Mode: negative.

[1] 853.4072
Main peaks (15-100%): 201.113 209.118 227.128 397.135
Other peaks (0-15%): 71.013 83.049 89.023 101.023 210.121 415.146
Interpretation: Tentative composition C39H65O20-. Confidence 0.58. CE 27.5.
Peak formulas, by exact mass: 201.113 C10H17O4-; 209.118 C12H17O3-; 227.128 C12H19O4-; 397.135 C15H25O12-; 415.146 C15H27O13-

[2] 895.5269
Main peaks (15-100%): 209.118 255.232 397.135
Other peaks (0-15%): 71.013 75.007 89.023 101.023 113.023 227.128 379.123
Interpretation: Tentative composition C44H79O18-. Confidence 0.56. CE 27.5.
Peak formulas, by exact mass: 209.118 C12H17O3-; 227.128 C12H19O4-; 255.232 C16H31O2-; 397.135 C15H25O12-

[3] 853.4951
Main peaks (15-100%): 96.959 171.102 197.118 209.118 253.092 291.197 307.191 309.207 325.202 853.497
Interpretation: A weak lead: MGDG 36:6;O5, C45H74O15, [M-H]-. Confidence 0.51. CE 27.5.
Peak formulas, by exact mass: 171.102 C9H15O3-; 197.118 C11H17O3-; 209.118 C12H17O3-; 253.092 C9H17O8-; 291.197 C18H27O3-; 307.191 C18H27O4-; 309.207 C18H29O4-; 325.202 C18H29O5-; 853.497 precursor

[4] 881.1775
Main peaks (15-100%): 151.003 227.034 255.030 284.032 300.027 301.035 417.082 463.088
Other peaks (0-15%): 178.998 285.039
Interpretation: Tentative composition C41H37O22-. Class: Flavonoids. Confidence 0.59. CE 27.5.
Peak formulas, by exact mass: 227.034 C13H7O4-; 284.032 C15H8O6-•; 300.027 C15H8O7-•; 301.035 C15H9O7-; 417.082 C20H17O10-; 463.088 C21H19O12-

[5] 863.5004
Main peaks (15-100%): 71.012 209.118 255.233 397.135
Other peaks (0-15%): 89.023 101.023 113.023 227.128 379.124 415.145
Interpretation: Tentative composition C43H75O17-. Confidence 0.62. CE 27.5.
Peak formulas, by exact mass: 209.118 C12H17O3-; 227.128 C12H19O4-; 255.233 C16H31O2-; 379.124 C15H23O11-; 397.135 C15H25O12-; 415.145 C15H27O13-

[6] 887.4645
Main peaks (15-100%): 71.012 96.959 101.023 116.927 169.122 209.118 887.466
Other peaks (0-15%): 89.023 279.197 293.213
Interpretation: Tentative composition C44H71O18-. CE 27.5.

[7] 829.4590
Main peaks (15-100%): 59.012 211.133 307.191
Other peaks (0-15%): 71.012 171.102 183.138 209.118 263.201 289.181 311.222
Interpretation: Tentative composition C42H69O16-. Confidence 0.61. CE 27.5.
Peak formulas, by exact mass: 171.102 C9H15O3-; 183.138 C11H19O2-; 209.118 C12H17O3-; 211.133 C12H19O3-; 263.201 C17H27O2-; 289.181 C18H25O3-; 307.191 C18H27O4-; 311.222 C18H31O4-

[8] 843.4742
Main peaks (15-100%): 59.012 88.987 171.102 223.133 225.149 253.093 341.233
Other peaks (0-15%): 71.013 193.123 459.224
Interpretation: Tentative composition C43H71O16-. Confidence 0.63. CE 27.5.
Peak formulas, by exact mass: 171.102 C9H15O3-; 193.123 C12H17O2-; 223.133 C13H19O3-; 225.149 C13H21O3-; 253.093 C9H17O8-; 341.233 C19H33O5-; 459.224 C22H35O10-

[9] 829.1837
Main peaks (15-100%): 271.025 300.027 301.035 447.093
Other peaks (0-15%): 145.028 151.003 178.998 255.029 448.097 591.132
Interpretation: Tentative composition C38H37O21-. Confidence 0.75. CE 27.5.
Peak formulas, by exact mass: 300.027 C15H8O7-•; 301.035 C15H9O7-; 447.093 C21H19O11-

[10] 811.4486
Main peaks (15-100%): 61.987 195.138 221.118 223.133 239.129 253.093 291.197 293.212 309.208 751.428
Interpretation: Tentative composition C42H67O15-. Confidence 0.50. CE 27.5.
Peak formulas, by exact mass: 195.138 C12H19O2-; 221.118 C13H17O3-; 223.133 C13H19O3-; 239.129 C13H19O4-; 253.093 C9H17O8-; 291.197 C18H27O3-; 293.212 C18H29O3-; 309.208 C18H29O4-; 751.428 C40H63O13- (loss of C2H4O2)

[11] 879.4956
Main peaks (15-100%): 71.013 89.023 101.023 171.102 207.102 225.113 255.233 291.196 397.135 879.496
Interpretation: Likely formula C43H76O18 ([M-H]-, ion C43H75O18-). Confidence 0.90. CE 27.5.
Peak formulas, by exact mass: 171.102 C9H15O3-; 207.102 C12H15O3-; 225.113 C12H17O4-; 255.233 C16H31O2-; 291.196 C18H27O3-; 397.135 C15H25O12-; 879.496 precursor

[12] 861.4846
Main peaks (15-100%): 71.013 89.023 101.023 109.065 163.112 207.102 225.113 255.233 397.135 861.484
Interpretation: Likely formula C43H74O17 ([M-H]-, ion C43H73O17-). Confidence 0.77. CE 27.5.
Peak formulas, by exact mass: 163.112 C11H15O-; 207.102 C12H15O3-; 225.113 C12H17O4-; 255.233 C16H31O2-; 397.135 C15H25O12-; 861.484 precursor

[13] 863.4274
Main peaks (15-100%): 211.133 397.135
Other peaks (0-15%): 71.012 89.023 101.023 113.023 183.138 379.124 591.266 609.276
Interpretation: Tentative composition C41H67O19-. Confidence 0.62. CE 27.5.
Peak formulas, by exact mass: 183.138 C11H19O2-; 211.133 C12H19O3-; 379.124 C15H23O11-; 397.135 C15H25O12-; 591.266 C27H43O14-; 609.276 C27H45O15-

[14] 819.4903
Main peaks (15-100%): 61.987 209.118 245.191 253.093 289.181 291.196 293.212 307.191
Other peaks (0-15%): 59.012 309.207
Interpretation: Tentative composition C45H71O13-. Confidence 0.58. CE 27.5.
Peak formulas, by exact mass: 209.118 C12H17O3-; 245.191 C17H25O-; 253.093 C9H17O8-; 289.181 C18H25O3-; 291.196 C18H27O3-; 293.212 C18H29O3-; 307.191 C18H27O4-; 309.207 C18H29O4-

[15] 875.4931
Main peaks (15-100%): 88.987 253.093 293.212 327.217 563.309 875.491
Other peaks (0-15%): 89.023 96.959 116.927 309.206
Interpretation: Tentative composition C45H76ClO14-. Confidence 0.68. CE 27.5.
Peak formulas, by exact mass: 253.093 C9H17O8-; 293.212 C18H29O3-; 309.206 C18H29O4-; 327.217 C18H31O5-; 875.491 precursor

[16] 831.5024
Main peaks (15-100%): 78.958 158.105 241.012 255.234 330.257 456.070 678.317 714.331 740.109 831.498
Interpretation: Likely the lipid PI 34:3 (C43H77O13P, [M-H]-). CE 27.5.

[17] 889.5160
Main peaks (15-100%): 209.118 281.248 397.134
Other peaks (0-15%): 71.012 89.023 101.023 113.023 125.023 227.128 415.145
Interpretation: Tentative composition C45H77O17-. Confidence 0.54. CE 27.5.
Peak formulas, by exact mass: 209.118 C12H17O3-; 227.128 C12H19O4-; 281.248 C18H33O2-; 397.134 C15H25O12-; 415.145 C15H27O13-

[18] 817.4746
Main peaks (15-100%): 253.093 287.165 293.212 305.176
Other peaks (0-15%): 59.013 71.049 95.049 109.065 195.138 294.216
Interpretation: Tentative composition C45H69O13-. Confidence 0.63. CE 27.5.
Peak formulas, by exact mass: 195.138 C12H19O2-; 253.093 C9H17O8-; 287.165 C18H23O3-; 293.212 C18H29O3-; 305.176 C18H25O4-

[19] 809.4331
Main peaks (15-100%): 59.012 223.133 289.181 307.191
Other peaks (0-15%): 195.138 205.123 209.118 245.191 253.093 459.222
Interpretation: Tentative composition C42H65O15-. Confidence 0.81. CE 27.5.
Peak formulas, by exact mass: 195.138 C12H19O2-; 205.123 C13H17O2-; 209.118 C12H17O3-; 223.133 C13H19O3-; 245.191 C17H25O-; 253.093 C9H17O8-; 289.181 C18H25O3-; 307.191 C18H27O4-; 459.222 C22H35O10-

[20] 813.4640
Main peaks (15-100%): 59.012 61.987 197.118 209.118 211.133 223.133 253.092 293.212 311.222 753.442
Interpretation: Tentative composition C42H69O15-. Confidence 0.83. CE 27.5.
Peak formulas, by exact mass: 197.118 C11H17O3-; 209.118 C12H17O3-; 211.133 C12H19O3-; 223.133 C13H19O3-; 253.092 C9H17O8-; 293.212 C18H29O3-; 311.222 C18H31O4-; 753.442 C40H65O13- (loss of C2H4O2)

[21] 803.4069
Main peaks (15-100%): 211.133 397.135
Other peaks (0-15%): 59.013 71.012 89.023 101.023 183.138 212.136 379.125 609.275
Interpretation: Likely formula C39H64O17 ([M-H]-, ion C39H63O17-). Confidence 0.87. CE 27.5.
Peak formulas, by exact mass: 183.138 C11H19O2-; 211.133 C12H19O3-; 379.125 C15H23O11-; 397.135 C15H25O12-; 609.275 C27H45O15-

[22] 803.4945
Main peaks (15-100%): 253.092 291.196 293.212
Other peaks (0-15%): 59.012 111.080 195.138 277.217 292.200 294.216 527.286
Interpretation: Tentative composition C45H71O12-. Confidence 0.68. CE 27.5.
Peak formulas, by exact mass: 195.138 C12H19O2-; 253.092 C9H17O8-; 277.217 C18H29O2-; 291.196 C18H27O3-; 293.212 C18H29O3-; 527.286 C27H43O10-

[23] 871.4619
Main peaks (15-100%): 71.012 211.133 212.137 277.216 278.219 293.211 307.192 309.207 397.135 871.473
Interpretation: No confident formula. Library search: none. CE 27.5.

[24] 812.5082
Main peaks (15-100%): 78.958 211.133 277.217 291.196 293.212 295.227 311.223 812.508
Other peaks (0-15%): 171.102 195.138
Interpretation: Tentative composition C43H75NO11P-. Confidence 0.59. CE 27.5.
Peak formulas, by exact mass: 171.102 C9H15O3-; 195.138 C12H19O2-; 211.133 C12H19O3-; 277.217 C18H29O2-; 291.196 C18H27O3-; 293.212 C18H29O3-; 311.223 C18H31O4-; 812.508 precursor

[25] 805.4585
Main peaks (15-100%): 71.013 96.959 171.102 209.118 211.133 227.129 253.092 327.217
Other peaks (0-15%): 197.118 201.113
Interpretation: Tentative composition C40H69O16-. Confidence 0.63. CE 27.5.
Peak formulas, by exact mass: 171.102 C9H15O3-; 197.118 C11H17O3-; 201.113 C10H17O4-; 209.118 C12H17O3-; 211.133 C12H19O3-; 227.129 C12H19O4-; 253.092 C9H17O8-; 327.217 C18H31O5-

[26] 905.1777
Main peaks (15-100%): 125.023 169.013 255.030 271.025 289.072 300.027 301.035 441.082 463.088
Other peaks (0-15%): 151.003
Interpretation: Tentative composition C43H37O22-. Confidence 0.59. CE 27.5.
Peak formulas, by exact mass: 169.013 C7H5O5-; 289.072 C15H13O6-; 300.027 C15H8O7-•; 301.035 C15H9O7-; 441.082 C22H17O10-; 463.088 C21H19O12-

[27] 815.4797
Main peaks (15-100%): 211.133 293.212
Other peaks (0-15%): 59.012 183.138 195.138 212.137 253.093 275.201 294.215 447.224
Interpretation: Tentative composition C42H71O15-. Confidence 0.64. CE 27.5.
Peak formulas, by exact mass: 183.138 C11H19O2-; 195.138 C12H19O2-; 211.133 C12H19O3-; 253.093 C9H17O8-; 275.201 C18H27O2-; 293.212 C18H29O3-; 447.224 C21H35O10-

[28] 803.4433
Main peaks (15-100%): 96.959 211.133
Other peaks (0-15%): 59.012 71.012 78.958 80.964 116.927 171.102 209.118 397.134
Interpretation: Tentative composition C40H67O16-. Much of the strong signal is not assigned to this ion. CE 27.5.

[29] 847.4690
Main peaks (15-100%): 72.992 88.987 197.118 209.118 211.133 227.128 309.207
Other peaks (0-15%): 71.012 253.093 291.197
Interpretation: Tentative composition C42H71O17-. Confidence 0.76. CE 27.5.
Peak formulas, by exact mass: 197.118 C11H17O3-; 209.118 C12H17O3-; 211.133 C12H19O3-; 227.128 C12H19O4-; 253.093 C9H17O8-; 291.197 C18H27O3-; 309.207 C18H29O4-

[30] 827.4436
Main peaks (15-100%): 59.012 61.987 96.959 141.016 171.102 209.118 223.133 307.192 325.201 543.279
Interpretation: Tentative composition C42H67O16-. Confidence 0.51. CE 27.5.
Peak formulas, by exact mass: 171.102 C9H15O3-; 209.118 C12H17O3-; 223.133 C13H19O3-; 307.192 C18H27O4-

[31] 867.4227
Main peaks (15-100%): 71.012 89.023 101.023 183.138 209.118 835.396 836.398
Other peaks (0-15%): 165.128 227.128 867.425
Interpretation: Likely formula C40H68O20 ([M-H]-, ion C40H67O20-). Confidence 0.79. CE 27.5.
Peak formulas, by exact mass: 165.128 C11H17O-; 183.138 C11H19O2-; 209.118 C12H17O3-; 227.128 C12H19O4-; 835.396 C39H63O19- (loss of CH4O); 867.425 precursor

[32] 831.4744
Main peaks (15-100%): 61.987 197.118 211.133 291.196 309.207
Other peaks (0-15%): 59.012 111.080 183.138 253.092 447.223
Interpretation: Tentative composition C42H71O16-. Confidence 0.77. CE 27.5.
Peak formulas, by exact mass: 183.138 C11H19O2-; 197.118 C11H17O3-; 211.133 C12H19O3-; 253.092 C9H17O8-; 291.196 C18H27O3-; 309.207 C18H29O4-; 447.223 C21H35O10-

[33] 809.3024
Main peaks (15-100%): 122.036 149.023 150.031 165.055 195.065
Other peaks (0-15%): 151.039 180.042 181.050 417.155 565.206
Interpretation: Small ions: 150.031 C6H4N3O2-, 122.036 C5H4N3O-. No confident formula. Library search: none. CE 27.5.

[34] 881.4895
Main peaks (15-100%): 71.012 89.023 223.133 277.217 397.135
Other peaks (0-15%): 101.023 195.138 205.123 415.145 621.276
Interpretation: Tentative composition C46H73O16-. Confidence 0.63. CE 27.5.
Peak formulas, by exact mass: 195.138 C12H19O2-; 205.123 C13H17O2-; 223.133 C13H19O3-; 277.217 C18H29O2-; 397.135 C15H25O12-; 415.145 C15H27O13-; 621.276 C28H45O15-

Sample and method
Study organism: Cheniella glauca
Mass spectrometer: Q Exactive
Study: Reference metabolome of Cheniella glauca, several tissues, redundant spectra removed
